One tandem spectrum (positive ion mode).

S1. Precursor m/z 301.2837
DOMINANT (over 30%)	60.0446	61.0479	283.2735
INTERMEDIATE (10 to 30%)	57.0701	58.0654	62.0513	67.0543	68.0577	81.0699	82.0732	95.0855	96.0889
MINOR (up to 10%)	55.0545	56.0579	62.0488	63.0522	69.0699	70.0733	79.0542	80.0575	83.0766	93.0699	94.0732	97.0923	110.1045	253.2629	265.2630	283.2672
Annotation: Mass differences fit H2O to 283.2735. By mass alone: 95.0855 C7H11+, 93.0699 C7H9+, 81.0699 C6H9+, 79.0542 C6H7+, 69.0699 C5H9+, 67.0543 C5H7+, 60.0446 C2H6NO+, 58.0654 C3H8N+, 57.0701 C4H9+, 55.0545 C4H7+. No formula scored well. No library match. Eluted at 10.8 min.

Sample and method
Organism or sample type: Bacteroides thetaiotaomicron
Preparation in this study: Bacterial cultures grown anaerobically in minimal medium with alkyne palmitic acid or 13C-labelled precursors; lipids analysed by LC-MS/MS on Q Exactive HF (ddMS2) and TSQ Quantis (PRM), positive mode.
Sample: method: positive mode, targeted PRM; strain: VPI-5482; genotype: wild type
Title: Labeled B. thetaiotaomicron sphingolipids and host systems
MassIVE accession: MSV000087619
